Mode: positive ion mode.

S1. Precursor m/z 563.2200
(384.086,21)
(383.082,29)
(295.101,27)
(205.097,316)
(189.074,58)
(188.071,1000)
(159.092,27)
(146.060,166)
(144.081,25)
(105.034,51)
Ranked ion formulas (unconfirmed): C22H35N4O13+ 0.10. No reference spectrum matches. Eluted at 1.3 min.

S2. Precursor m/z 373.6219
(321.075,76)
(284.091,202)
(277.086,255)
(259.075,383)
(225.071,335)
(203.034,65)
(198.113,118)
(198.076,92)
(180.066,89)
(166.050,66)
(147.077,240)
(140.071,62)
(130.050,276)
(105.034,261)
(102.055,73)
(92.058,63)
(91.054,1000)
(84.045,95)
Fragments with one fitting formula: 147.077 C5H11N2O3+, 130.050 C5H8NO3+, 102.055 C4H8NO2+, 91.054 C7H7+, 84.045 C4H6NO+. Commonly read as 91.054 (benzyl or tropylium), though other structures fit. Formula: undetermined. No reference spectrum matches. Eluted at 1.5 min.

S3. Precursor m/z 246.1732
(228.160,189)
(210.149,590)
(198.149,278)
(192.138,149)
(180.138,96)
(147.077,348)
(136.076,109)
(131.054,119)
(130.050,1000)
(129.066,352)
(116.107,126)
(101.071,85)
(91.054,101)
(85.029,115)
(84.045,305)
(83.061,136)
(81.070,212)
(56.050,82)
Fragments with one fitting formula: 83.061 C4H7N2+, 81.070 C6H9+, 56.050 C3H6N+. Formula: undetermined. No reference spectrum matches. Eluted at 1.9 min.

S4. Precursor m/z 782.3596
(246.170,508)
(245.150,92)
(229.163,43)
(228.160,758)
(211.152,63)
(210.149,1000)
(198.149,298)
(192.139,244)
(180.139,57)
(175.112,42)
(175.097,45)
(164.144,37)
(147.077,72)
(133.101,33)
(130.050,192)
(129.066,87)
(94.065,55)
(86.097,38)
Fragments with one fitting formula: 147.077 C5H11N2O3+, 130.050 C5H8NO3+, 129.066 C5H9N2O2+, 94.065 C6H8N+. Formula: undetermined. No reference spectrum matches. Eluted at 2.0 min.

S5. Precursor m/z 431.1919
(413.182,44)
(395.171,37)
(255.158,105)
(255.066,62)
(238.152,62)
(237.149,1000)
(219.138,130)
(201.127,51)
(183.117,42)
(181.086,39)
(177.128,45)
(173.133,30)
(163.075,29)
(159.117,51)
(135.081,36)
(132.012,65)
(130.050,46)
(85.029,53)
Ion C20H31O10+, likely [M+H]+ of C20H30O10; structure open. Eluted at 2.2 min.
Assigned peaks: m/z 413.182 C20H29O9+ (H2O lost); m/z 255.158 C14H23O4+ (C6H8O6 lost); m/z 237.149 C14H21O3+ (C6H10O7 lost); m/z 219.138 C14H19O2+; m/z 201.127 C14H17O+; m/z 183.117 C14H15+; m/z 177.128 C12H17O+; m/z 159.117 C12H15+; m/z 85.029 C4H5O2+

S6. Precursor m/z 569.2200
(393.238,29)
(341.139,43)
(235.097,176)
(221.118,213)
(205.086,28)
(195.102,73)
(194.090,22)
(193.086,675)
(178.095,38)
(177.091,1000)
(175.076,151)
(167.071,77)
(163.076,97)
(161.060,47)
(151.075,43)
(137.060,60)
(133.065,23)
Ranked ion formulas (unconfirmed): C22H37N2O15+ 0.33. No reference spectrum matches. Eluted at 2.4 min.

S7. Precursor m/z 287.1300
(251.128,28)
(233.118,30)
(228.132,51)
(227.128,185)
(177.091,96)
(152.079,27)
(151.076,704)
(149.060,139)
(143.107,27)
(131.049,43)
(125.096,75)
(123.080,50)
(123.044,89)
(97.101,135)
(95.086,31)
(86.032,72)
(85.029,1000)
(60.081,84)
Fragments with one fitting formula: 97.101 C7H13+, 85.029 C4H5O2+, 60.081 C3H10N+. Commonly read as 85.029 (the acylcarnitine marker), though other structures fit. Formula: undetermined. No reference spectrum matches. Eluted at 2.8 min.

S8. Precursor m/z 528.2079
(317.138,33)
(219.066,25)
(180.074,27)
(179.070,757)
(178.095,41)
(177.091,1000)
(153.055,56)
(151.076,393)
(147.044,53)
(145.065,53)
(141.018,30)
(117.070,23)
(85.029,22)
Ion formula probably C24H34NO12+. Eluted at 2.8 min.
Assigned peaks: m/z 179.070 C10H11O3+; m/z 177.091 C11H13O2+; m/z 153.055 C8H9O3+; m/z 151.076 C9H11O2+; m/z 147.044 C9H7O2+; m/z 145.065 C10H9O+

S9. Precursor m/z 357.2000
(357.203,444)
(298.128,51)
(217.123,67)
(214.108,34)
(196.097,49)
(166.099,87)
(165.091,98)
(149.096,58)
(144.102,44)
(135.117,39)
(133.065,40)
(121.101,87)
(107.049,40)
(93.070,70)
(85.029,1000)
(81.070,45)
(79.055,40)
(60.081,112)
Fragments with one fitting formula: 121.101 C9H13+, 93.070 C7H9+, 85.029 C4H5O2+, 60.081 C3H10N+. Commonly read as 85.029 (the acylcarnitine marker), though other structures fit. Formula: undetermined. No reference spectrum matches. Eluted at 3.0 min.

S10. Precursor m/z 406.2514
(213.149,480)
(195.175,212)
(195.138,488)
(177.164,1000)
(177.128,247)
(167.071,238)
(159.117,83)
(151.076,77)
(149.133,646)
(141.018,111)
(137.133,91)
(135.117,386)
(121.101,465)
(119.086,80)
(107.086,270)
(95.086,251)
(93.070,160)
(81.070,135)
Fragments with one fitting formula: 159.117 C12H15+, 149.133 C11H17+, 137.133 C10H17+, 135.117 C10H15+, 121.101 C9H13+, 119.086 C9H11+, 107.086 C8H11+, 95.086 C7H11+, 93.070 C7H9+, 81.070 C6H9+. Ranked ion formulas (unconfirmed): C23H37NO3P+ 0.08. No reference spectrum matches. Eluted at 3.1 min.

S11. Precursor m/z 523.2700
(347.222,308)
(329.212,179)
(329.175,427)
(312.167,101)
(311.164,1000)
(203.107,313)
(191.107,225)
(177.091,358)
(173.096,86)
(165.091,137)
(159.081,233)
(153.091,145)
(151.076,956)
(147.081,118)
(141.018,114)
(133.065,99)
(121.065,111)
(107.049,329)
Ranked ion formulas (unconfirmed): C31H39O7+ 0.37. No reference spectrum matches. Eluted at 3.2 min.

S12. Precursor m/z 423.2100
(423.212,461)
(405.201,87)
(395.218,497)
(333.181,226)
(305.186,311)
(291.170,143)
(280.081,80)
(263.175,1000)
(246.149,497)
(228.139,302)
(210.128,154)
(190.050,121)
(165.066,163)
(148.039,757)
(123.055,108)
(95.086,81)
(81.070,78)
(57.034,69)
Fragments with one fitting formula: 95.086 C7H11+, 81.070 C6H9+, 57.034 C3H5O+. Formula: undetermined. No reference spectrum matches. Eluted at 3.6 min.

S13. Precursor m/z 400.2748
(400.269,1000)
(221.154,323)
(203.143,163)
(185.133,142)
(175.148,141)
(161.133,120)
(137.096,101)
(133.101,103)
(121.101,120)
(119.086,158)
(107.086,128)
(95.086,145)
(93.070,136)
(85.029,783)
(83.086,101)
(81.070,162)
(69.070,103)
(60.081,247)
Fragments with one fitting formula: 161.133 C12H17+, 133.101 C10H13+, 121.101 C9H13+, 119.086 C9H11+, 107.086 C8H11+, 95.086 C7H11+, 93.070 C7H9+, 85.029 C4H5O2+, 83.086 C6H11+, 81.070 C6H9+, 69.070 C5H9+, 60.081 C3H10N+. Commonly read as 85.029 (the acylcarnitine marker), though other structures fit. Formula: undetermined. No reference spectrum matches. Eluted at 3.7 min.

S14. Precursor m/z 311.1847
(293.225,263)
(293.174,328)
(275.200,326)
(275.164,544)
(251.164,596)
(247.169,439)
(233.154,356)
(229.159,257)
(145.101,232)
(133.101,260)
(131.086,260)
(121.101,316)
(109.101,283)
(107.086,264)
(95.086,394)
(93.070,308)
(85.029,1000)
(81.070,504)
Ion formula probably C17H27O5+. A better scan would help confirm this. Eluted at 4.0 min.
Assigned peaks: m/z 293.174 C17H25O4+ (H2O lost); m/z 275.164 C17H23O3+ (2 H2O lost); m/z 251.164 C15H23O3+ (C2H4O2 lost); m/z 247.169 C16H23O2+ (CH2O2 + H2O lost); m/z 233.154 C15H21O2+ (C2H6O3 lost); m/z 229.159 C16H21O+ (CH6O4 lost); m/z 145.101 C11H13+ (C6H14O5 lost); m/z 133.101 C10H13+ (C7H14O5 lost); m/z 131.086 C10H11+ (C7H16O5 lost); m/z 121.101 C9H13+ (C8H14O5 lost); m/z 109.101 C8H13+; m/z 107.086 C8H11+; m/z 95.086 C7H11+; m/z 93.070 C7H9+; m/z 85.029 C4H5O2+; m/z 81.070 C6H9+

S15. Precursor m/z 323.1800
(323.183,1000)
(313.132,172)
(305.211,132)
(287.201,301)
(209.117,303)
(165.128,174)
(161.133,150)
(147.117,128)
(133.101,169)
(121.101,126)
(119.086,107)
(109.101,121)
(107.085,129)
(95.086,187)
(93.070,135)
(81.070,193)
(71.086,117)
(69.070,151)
Fragments with one fitting formula: 161.133 C12H17+, 147.117 C11H15+, 133.101 C10H13+, 121.101 C9H13+, 119.086 C9H11+, 109.101 C8H13+, 107.085 C8H11+, 95.086 C7H11+, 93.070 C7H9+, 81.070 C6H9+, 71.086 C5H11+, 69.070 C5H9+. Formula: undetermined. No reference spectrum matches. Eluted at 4.6 min.

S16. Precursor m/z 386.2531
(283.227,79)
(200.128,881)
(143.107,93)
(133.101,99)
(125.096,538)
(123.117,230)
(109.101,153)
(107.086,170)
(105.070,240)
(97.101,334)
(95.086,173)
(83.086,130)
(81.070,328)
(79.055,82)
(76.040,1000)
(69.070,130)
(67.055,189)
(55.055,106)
Ion formula probably C20H36NO6+. Another ion of the same compound would help confirm this. Eluted at 4.7 min.
Assigned peaks: m/z 283.227 C17H31O3+ (C3H5NO3 lost); m/z 200.128 C10H18NO3+ (C10H18O3 lost); m/z 143.107 C8H15O2+; m/z 133.101 C10H13+; m/z 125.096 C8H13O+; m/z 123.117 C9H15+; m/z 109.101 C8H13+; m/z 107.086 C8H11+; m/z 105.070 C8H9+; m/z 97.101 C7H13+; m/z 95.086 C7H11+; m/z 83.086 C6H11+; m/z 81.070 C6H9+; m/z 79.055 C6H7+; m/z 76.040 C2H6NO2+; m/z 69.070 C5H9+; m/z 67.055 C5H7+; m/z 55.055 C4H7+

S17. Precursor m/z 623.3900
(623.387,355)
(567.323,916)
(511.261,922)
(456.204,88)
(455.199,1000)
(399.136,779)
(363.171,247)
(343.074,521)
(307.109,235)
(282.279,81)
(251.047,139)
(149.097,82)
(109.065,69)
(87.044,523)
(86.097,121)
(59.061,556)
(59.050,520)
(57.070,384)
Fragments with one fitting formula: 149.097 C10H13O+, 109.065 C7H9O+, 87.044 C4H7O2+, 86.097 C5H12N+, 59.061 C2H7N2+, 59.050 C3H7O+, 57.070 C4H9+. Formula: undetermined. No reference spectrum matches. Eluted at 7.2 min.

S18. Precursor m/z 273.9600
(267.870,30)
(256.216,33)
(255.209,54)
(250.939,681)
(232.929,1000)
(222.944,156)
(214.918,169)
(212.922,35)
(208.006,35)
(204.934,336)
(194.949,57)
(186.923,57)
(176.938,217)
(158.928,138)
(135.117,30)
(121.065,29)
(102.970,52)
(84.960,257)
Likely inorganic or metal-containing ion. Eluted at 8.5 min.

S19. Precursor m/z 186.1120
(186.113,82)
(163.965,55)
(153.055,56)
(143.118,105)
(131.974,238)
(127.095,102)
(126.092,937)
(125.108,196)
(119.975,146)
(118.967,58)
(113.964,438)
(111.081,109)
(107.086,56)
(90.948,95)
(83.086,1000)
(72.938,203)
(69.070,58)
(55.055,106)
Ion C9H16NO3+, likely [M+H]+ of C9H15NO3; structure open. Eluted at 9.0 min.
Assigned peaks: m/z 186.113 C9H16NO3+ (precursor); m/z 126.092 C7H12NO+ (C2H4O2 lost); m/z 111.081 C7H11O+ (C2H5NO2 lost); m/z 107.086 C8H11+ (CH5NO3 lost); m/z 83.086 C6H11+ (C3H5NO3 lost); m/z 69.070 C5H9+ (C4H7NO3 lost); m/z 55.055 C4H7+ (C5H9NO3 lost)

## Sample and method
Species: Homo sapiens
MS platform: Q Exactive
Method: C18 positive ESI, Q Exactive
Clinical group: healthy
Extract: methanol
Material: urine
Project: Amerindians UrbanizationGradient
Accession: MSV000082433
